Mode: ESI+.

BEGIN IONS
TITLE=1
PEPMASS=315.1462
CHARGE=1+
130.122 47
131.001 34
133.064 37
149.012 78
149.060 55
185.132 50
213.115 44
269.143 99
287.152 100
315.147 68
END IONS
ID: Precursor loses CO to 287.152. It comes off at 3.7 min.

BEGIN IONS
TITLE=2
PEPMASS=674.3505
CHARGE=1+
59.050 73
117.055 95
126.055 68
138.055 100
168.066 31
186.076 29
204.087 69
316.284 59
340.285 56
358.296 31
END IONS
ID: By mass alone: 117.055 C5H9O3+, 59.050 C3H7O+. It comes off at 3.7 min.

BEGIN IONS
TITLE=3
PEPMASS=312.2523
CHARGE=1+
62.060 100 C2H8NO+
81.070 5 C6H9+
95.085 6 C7H11+
109.101 5 C8H13+
121.101 5 C9H13+
125.096 17 C8H13O+
251.200 7 C16H27O2+
294.242 63 C18H32NO2+
295.226 7 C18H31O3+
312.253 36 C18H34NO3+ (precursor)
END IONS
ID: A weak lead: NAE 16:2;O, C18H33NO3, [M+H]+. It comes off at 3.7 min.

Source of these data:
Source given for the study: environmental samples
Acquired on: Q Exactive
Preparation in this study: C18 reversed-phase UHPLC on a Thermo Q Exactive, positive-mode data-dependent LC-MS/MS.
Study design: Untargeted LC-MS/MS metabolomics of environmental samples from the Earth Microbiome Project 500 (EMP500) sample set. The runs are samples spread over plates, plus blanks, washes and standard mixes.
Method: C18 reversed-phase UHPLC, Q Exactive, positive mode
Data set: EMP 500 Metabolomics
